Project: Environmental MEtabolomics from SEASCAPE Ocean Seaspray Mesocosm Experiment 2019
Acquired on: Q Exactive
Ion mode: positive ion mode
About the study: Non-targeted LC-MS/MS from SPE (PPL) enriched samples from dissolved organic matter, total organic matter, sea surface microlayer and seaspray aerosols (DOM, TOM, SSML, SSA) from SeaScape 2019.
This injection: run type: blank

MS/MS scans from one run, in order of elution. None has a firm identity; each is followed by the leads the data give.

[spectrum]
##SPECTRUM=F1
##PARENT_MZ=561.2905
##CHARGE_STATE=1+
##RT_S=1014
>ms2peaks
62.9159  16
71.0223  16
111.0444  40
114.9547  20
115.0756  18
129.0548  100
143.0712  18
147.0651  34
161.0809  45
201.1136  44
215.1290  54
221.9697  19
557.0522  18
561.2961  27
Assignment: Ion formula C27H45O12+; adduct and structure open. This ion alone may not settle the call.

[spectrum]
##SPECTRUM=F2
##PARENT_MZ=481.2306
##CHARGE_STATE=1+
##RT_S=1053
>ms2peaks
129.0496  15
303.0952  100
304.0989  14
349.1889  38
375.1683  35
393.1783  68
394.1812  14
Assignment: C25H34N2NaO6+; most likely C25H34N2O6 as [M+Na]+. No structure assigned. This ion alone may not settle the call. (p = 0.85).
Peaks:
- 303.0952 C13H16N2NaO5+
- 349.1889 C20H26N2NaO2+
- 375.1683 C21H24N2NaO3+
- 393.1783 C21H26N2NaO4+ loss of C4H8O2

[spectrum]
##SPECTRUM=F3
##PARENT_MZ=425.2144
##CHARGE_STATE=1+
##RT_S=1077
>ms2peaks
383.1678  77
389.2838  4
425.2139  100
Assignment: Best ion formula, uncertain: C20H34NaO8+. Likely class: Carboxylic acids and derivatives. (p = 0.76).
Peaks:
- 383.1678 C17H28NaO8+ loss of C3H6
- 425.2139 precursor

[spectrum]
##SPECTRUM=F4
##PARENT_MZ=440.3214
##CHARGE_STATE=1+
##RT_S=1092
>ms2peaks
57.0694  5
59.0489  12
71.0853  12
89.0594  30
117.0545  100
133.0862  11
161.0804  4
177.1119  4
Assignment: Tentatively CCCCCCCCOCCOCCOCCOCCOCCOCC(=O)OC or a related isomer (C21H42O8, [M+NH4]+). Likely class: Carboxylic acids and derivatives. (p = 0.50).
Peaks:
- 57.0694 C4H9+
- 59.0489 C3H7O+
- 71.0853 C5H11+
- 89.0594 C4H9O2+
- 117.0545 C5H9O3+
- 133.0862 C6H13O3+
- 161.0804 C7H13O4+
- 177.1119 C8H17O4+
Structure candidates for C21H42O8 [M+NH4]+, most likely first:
- CCCCCCCCOCCOCCOCCOCCOCCOCC(=O)OC, p=0.34
- other, p=0.66

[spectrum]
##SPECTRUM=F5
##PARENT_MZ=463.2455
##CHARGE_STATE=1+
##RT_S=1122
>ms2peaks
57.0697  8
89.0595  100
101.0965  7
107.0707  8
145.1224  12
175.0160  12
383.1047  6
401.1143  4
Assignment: C22H40O8P+; most likely C22H39O8P as [M+H]+. No structure assigned. (p = 0.90).
Peaks:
- 57.0697 C4H9+
- 89.0595 C4H9O2+
- 101.0965 C6H13O+
- 107.0707 C4H11O3+
- 145.1224 C8H17O2+
- 175.0160 C6H8O4P+
Structure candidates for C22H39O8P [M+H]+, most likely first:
- CCCCOCCOCCOP(=O)(OCCOCCOCCCC)Oc1ccccc1 (in silico), p=0.21
- other, p=0.79

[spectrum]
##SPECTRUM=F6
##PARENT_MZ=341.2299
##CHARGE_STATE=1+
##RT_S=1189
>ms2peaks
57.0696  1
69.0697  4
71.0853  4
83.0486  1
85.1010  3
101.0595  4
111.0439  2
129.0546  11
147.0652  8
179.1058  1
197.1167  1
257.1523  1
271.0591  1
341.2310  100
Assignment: By mass alone: 147.0652 C6H11O4+, 129.0546 C6H9O3+, 111.0439 C6H7O2+, 101.0595 C5H9O2+, 85.1010 C6H13+, 71.0853 C5H11+, 69.0697 C5H9+, 57.0696 C4H9+. Formula candidates: C17H34NaO5+ (score 0.23, explains 85%). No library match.

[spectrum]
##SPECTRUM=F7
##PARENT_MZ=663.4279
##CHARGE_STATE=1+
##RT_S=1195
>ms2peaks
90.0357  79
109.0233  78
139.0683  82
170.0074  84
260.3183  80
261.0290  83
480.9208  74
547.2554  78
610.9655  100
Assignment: Ion formula C32H64NaO12+; adduct and structure open. This ion alone may not settle the call.

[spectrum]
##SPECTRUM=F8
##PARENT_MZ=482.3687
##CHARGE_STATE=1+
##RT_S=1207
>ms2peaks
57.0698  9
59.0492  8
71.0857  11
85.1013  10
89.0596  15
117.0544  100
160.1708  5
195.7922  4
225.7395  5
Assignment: Formula candidates: C24H52NO8+ (score 0.86, explains 73%). Top candidate: [M+NH4]+ of C24H48O8. Assuming C24H52NO8+: assigned ions: 117.0544 C5H9O3+, 89.0596 C4H9O2+, 85.1013 C6H13+, 71.0857 C5H11+, 59.0492 C3H7O+, 57.0698 C4H9+. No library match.
